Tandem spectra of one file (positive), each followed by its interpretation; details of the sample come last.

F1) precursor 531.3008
59.049; 114 "C3H7O+"
87.044; 48 "C4H7O2+"
89.059; 297 "C4H9O2+"
107.070; 34
117.054; 999 "C5H9O3+"
122.071; 120
123.079; 51 "C8H11O+"
124.087; 29
133.086; 115 "C6H13O3+"
182.154; 119
Best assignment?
[M+H]+ of C23H46O13; best candidate, uncertain: COC(=O)COCCOCCOCCOCCOCCOCCOCCOCCOCCOCCO. Likely class: Carboxylic acids and derivatives. Confidence 0.66. tR 7.7 min.
Chance of each structure for C23H46O13 [M+H]+: COC(=O)COCCOCCOCCOCCOCCOCCOCCOCCOCCOCCO 0.66 | O=C(O)CCOCCOCCOCCOCCOCCOCCOCCOCCOCCOCCO 0.03 | other 0.31

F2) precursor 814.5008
87.044; 183 "C4H7O2+"
89.059; 999 "C4H9O2+"
101.060; 78 "C5H9O2+"
122.071; 58
133.086; 803 "C6H13O3+"
145.086; 54 "C7H13O3+"
177.112; 73 "C8H17O4+"
Best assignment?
C35H76NO19+; most likely C35H72O19 as [M+NH4]+. No structure assigned. Confidence 0.90. tR 7.8 min.
Chance of each structure for C35H72O19 [M+NH4]+: OCCOCCOCCOCCOCCOCCOCCOCCOCCOCCOCCOCCOCCOCCOCCOCCOCC(O)CO (in silico) 0.08 | OCCOCCOCCOCCOCC(COCCOCCOCCO)(COCCOCCOCCOCCO)COCCOCCOCCOCCO 0.05 | other 0.87

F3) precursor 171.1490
72.044; 178 "C3H6NO+ (C6H13N lost)"
83.085; 57 "C6H11+ (C3H8N2O lost)"
89.071; 382 "C3H9N2O+ (C6H10 lost)"
113.023; 12
143.086; 10
156.093; 13
171.149; 999 "C9H19N2O+ precursor"
Best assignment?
C9H19N2O+; most likely C9H18N2O as [M+H]+. No structure assigned. Confidence 0.90. tR 7.9 min.
Chance of each structure for C9H18N2O [M+H]+: 3-Cyclohexyl-1,1-dimethylurea, CN(C)C(=O)NC1CCCCC1 0.28 | other 0.72

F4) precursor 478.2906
102.066; 129 "C3H8N3O+"
418.258; 24
436.270; 39 "C24H38NO6+ (CH2N2 lost)"
443.254; 40 "C25H35N2O5+ (H2O + NH3 lost)"
460.201; 46
460.228; 61
460.281; 969 "C25H38N3O5+ (H2O lost)"
461.284; 309
462.288; 39
478.291; 999 "C25H40N3O6+ precursor"
Identity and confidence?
C25H40N3O6+; most likely C25H39N3O6 as [M+H]+. No structure assigned. Confidence 0.87. tR 8.5 min.

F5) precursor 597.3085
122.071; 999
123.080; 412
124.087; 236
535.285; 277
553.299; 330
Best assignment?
Ion formula C25H50NaO14+; adduct and structure open. This ion alone may not settle the call. tR 8.1 min.

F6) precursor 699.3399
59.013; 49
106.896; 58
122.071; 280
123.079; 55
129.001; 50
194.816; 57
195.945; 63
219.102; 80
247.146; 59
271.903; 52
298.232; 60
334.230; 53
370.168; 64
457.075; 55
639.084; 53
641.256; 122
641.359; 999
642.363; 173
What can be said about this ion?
Best ion formula, uncertain: C29H56NaO17+. This scan alone may not settle the call. tR 8.9 min.

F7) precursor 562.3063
59.049; 103 "C3H7O+"
87.044; 82 "C4H7O2+"
89.060; 74 "C4H9O2+"
103.039; 581 "C4H7O3+"
103.075; 53 "C5H11O2+"
110.071; 21
117.054; 999 "C5H9O3+"
122.071; 51
123.080; 25
131.070; 25
133.086; 48 "C6H13O3+"
147.065; 42 "C6H11O4+"
161.081; 63 "C7H13O4+"
Best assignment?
[M+NH4]+ of C23H44O14; best candidate, uncertain: COC(=O)COCCOCCOCCOCCOCCOCCOCCOCCOCCOCC(=O)O. Likely class: Carboxylic acids and derivatives. Confidence 0.63. tR 7.9 min.
Chance of each structure for C23H44O14 [M+NH4]+: COC(=O)COCCOCCOCCOCCOCCOCCOCCOCCOCCOCC(=O)O 0.63 | other 0.37

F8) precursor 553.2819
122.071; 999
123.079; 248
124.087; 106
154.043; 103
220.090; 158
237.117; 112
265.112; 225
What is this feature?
C23H46NaO13+; most likely C23H46O13 as [M+Na]+. No structure assigned. This ion alone may not settle the call. Confidence 0.82. tR 7.7 min.

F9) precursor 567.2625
100.112; 33
122.071; 140
123.079; 47
124.087; 42
196.169; 33
209.164; 55
210.150; 51
213.197; 28
271.108; 51
322.249; 71
339.280; 33
439.372; 46
509.196; 89
509.256; 999 "C21H42NaO12+ (C2H2O2 lost)"
510.260; 147
548.435; 32
What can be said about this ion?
[M+Na]+ of C23H44O14; best candidate, uncertain: COC(=O)COCCOCCOCCOCCOCCOCCOCCOCCOCCOCC(=O)O. Likely class: Carboxylic acids and derivatives. This ion alone may not settle the call. Confidence 0.57. tR 7.9 min.

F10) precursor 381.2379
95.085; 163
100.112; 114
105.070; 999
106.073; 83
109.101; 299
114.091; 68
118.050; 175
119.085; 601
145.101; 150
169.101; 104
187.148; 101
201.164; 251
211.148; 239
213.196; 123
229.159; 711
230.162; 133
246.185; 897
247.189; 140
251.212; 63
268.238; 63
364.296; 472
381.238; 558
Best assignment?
Fragments with one fitting formula: 169.101 C13H13+, 145.101 C11H13+, 119.085 C9H11+, 118.050 C4H8NO3+, 114.091 C6H12NO+, 109.101 C8H13+, 105.070 C8H9+, 100.112 C6H14N+, 95.085 C7H11+. Tentative formulas, best first: C20H33N2O5+ (score 0.43, explains 82%). tR 8.2 min.

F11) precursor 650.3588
59.049; 114 "C3H7O+"
87.044; 76 "C4H7O2+"
89.059; 87 "C4H9O2+"
103.039; 537 "C4H7O3+"
103.075; 35
104.042; 26
117.054; 999 "C5H9O3+ (*CCOCC(=O)OC)"
118.058; 57
122.071; 27
131.070; 31
133.086; 58 "C6H13O3+"
147.065; 31
161.081; 47 "C7H13O4+ (*CCOCCOCC(=O)OC)"
Which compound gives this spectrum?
Likely COC(=O)COCCOCCOCCOCCOCCOCCOCCOCCOCCOCCOCCOCC(=O)O (C27H52O16, [M+NH4]+). Likely class: Carboxylic acids and derivatives. Confidence 0.71. tR 8.6 min.
Chance of each structure for C27H52O16 [M+NH4]+: COC(=O)COCCOCCOCCOCCOCCOCCOCCOCCOCCOCCOCCOCC(=O)O 0.71 | other 0.29

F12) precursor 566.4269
96.080; 200 "C6H10N+"
114.091; 587 "C6H12NO+"
115.095; 67
209.165; 999 "C12H21N2O+"
210.168; 230
226.191; 185 "C12H24N3O+"
227.176; 81
228.159; 511 "C12H22NO3+"
229.163; 112
322.249; 884 "C18H32N3O2+"
323.253; 369
339.274; 172
341.243; 275 "C18H33N2O4+"
342.246; 173
435.334; 285
436.335; 247
453.356; 109 "C25H47N3O4+•"
454.353; 90
509.198; 86
509.272; 835
548.436; 116
549.436; 138
Identity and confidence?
Best ion formula, uncertain: C30H56N5O5+. Confidence 0.64. tR 7.6 min.
Chance of each structure for C30H55N5O5 [M+H]+: O=C1CCCCCNC(=O)CCCCCNC(=O)CCCCCNC(=O)CCCCCNC(=O)CCCCCN1 0.11 | N#CCCCCCNC(=O)CCCCCNC(=O)CCCCCNC(=O)CCCCCNC(=O)CCCCCO (in silico) 0.07 | other 0.82

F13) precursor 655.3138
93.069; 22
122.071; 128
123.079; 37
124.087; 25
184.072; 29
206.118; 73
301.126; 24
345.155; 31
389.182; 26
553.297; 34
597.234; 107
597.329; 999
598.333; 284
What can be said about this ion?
Ion formula C27H52NaO16+; adduct and structure open. This ion alone may not settle the call. tR 8.6 min.

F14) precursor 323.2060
59.049; 895 "C3H7O+"
72.081; 60
81.070; 54 "C6H9+"
103.075; 200 "C5H11O2+"
109.065; 59 "C7H9O+"
131.070; 999 "C6H11O3+"
156.139; 57
161.097; 57 "C11H13O+"
173.096; 45 "C12H13O+"
175.112; 46 "C12H15O+"
189.128; 51 "C13H17O+"
199.112; 50
203.107; 54
213.092; 51
217.087; 55
217.123; 63
231.103; 63
245.117; 95
259.132; 72
263.106; 67
277.147; 48
305.146; 59
Annotation?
C15H31O7+; most likely C15H30O7 as [M+H]+. No structure assigned. Confidence 0.82. tR 8.7 min.
Chance of each structure for C15H30O7 [M+H]+: CC(O)COC(C)COC(C)COC(C)COC(C)C(=O)O (in silico) 0.14 | other 0.86

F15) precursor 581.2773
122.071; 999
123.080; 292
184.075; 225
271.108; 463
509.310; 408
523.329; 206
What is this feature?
Best ion formula, uncertain: C24H46NaO14+. This ion alone may not settle the call. tR 8.7 min.

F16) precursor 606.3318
59.049; 101 "C3H7O+"
87.044; 71 "C4H7O2+"
89.059; 80 "C4H9O2+"
103.039; 560 "C4H7O3+"
103.075; 31
104.042; 24
117.054; 999 "C5H9O3+ (*CCOCC(=O)OC)"
118.058; 51
131.070; 31
133.086; 55 "C6H13O3+"
147.065; 33
161.081; 43 "C7H13O4+ (*CCOCCOCC(=O)OC)"
Which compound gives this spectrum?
Likely COC(=O)COCCOCCOCCOCCOCCOCCOCCOCCOCCOCCOCC(=O)O (C25H48O15, [M+NH4]+). Likely class: Carboxylic acids and derivatives. Confidence 0.71. tR 8.3 min.
Chance of each structure for C25H48O15 [M+NH4]+: COC(=O)COCCOCCOCCOCCOCCOCCOCCOCCOCCOCCOCC(=O)O 0.71 | other 0.29

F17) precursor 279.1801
59.049; 40
73.065; 999 "C4H9O+"
85.065; 28
87.044; 209 "C4H7O2+"
107.049; 43 "C7H7O+"
133.065; 79 "C9H9O+"
135.080; 24
137.059; 30
145.086; 465 "C7H13O3+"
159.080; 26
173.096; 35
175.111; 89 "C12H15O+"
177.091; 36
191.106; 38
201.091; 40
204.043; 34
205.085; 29
219.099; 51
219.136; 65
233.113; 32
251.107; 24
261.147; 46
What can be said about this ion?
C13H27O6+; most likely C13H26O6 as [M+H]+. No structure assigned. Confidence 0.85. tR 8.7 min.

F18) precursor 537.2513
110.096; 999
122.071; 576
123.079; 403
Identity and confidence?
Best ion formula, uncertain: C22H42NaO13+. This ion alone may not settle the call. tR 8.8 min.

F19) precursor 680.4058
59.049; 113 "C3H7O+"
87.044; 52 "C4H7O2+"
89.060; 326 "C4H9O2+"
100.112; 142
117.055; 999 "C5H9O3+"
122.071; 64
133.086; 157 "C6H13O3+"
161.081; 54 "C7H13O4+"
209.165; 401
210.149; 385 "C12H20NO2+"
210.169; 64
211.153; 59
226.192; 59
228.159; 65 "C12H22NO3+"
309.253; 63
326.280; 172
336.228; 153
343.304; 47
435.333; 71 "C23H47O7+"
436.329; 47
452.359; 71 "C23H50NO7+"
453.366; 48
Which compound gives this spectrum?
Best ion formula, uncertain: C29H62NO16+. Confidence 0.85. tR 8.7 min.

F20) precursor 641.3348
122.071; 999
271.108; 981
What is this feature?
[M+Na]+ of C27H54O15; best candidate, uncertain: COC(=O)COCCOCCOCCOCCOCCOCCOCCOCCOCCOCCOCCOCCO. Likely class: Carboxylic acids and derivatives. This ion alone may not settle the call. Confidence 0.69. tR 8.4 min.

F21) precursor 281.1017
133.028; 35 "C8H5O2+"
149.023; 387 "C8H5O3+"
193.049; 626 "C10H9O4+ (C4H8O2 lost)"
197.081; 18
203.106; 14
246.221; 25
255.086; 79 "C12H15O6+ (C2H2 lost)"
263.126; 13
264.232; 141
281.102; 999 "C14H17O6+ precursor"
Best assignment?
Best ion formula, uncertain: C14H17O6+. Confidence 0.64. tR 8.0 min.
Chance of each structure for C14H16O6 [M+H]+: O=C1OCCOCCOCCOC(=O)c2cccc1c2 0.26 | O=C1OCCOCCOCCOC(=O)c2ccccc21 (in silico) 0.03 | other 0.71

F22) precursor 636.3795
59.049; 99 "C3H7O+"
87.044; 54 "C4H7O2+"
89.060; 301 "C4H9O2+ (*CCOCCO)"
107.070; 24
117.055; 999 "C5H9O3+"
118.058; 57
122.071; 35
133.086; 157 "C6H13O3+ (*CCOCCOCCO)"
161.081; 43 "C7H13O4+"
What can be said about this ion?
Likely COC(=O)COCCOCCOCCOCCOCCOCCOCCOCCOCCOCCOCCOCCO (C27H54O15, [M+NH4]+). Likely class: Carboxylic acids and derivatives. Confidence 0.74. tR 8.4 min.
Chance of each structure for C27H54O15 [M+NH4]+: COC(=O)COCCOCCOCCOCCOCCOCCOCCOCCOCCOCCOCCOCCO 0.74 | O=C(O)CCOCCOCCOCCOCCOCCOCCOCCOCCOCCOCCOCCOCCO 0.06 | other 0.20

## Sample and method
Source given for the study: environmental samples
Mass spectrometer: Q Exactive
Preparation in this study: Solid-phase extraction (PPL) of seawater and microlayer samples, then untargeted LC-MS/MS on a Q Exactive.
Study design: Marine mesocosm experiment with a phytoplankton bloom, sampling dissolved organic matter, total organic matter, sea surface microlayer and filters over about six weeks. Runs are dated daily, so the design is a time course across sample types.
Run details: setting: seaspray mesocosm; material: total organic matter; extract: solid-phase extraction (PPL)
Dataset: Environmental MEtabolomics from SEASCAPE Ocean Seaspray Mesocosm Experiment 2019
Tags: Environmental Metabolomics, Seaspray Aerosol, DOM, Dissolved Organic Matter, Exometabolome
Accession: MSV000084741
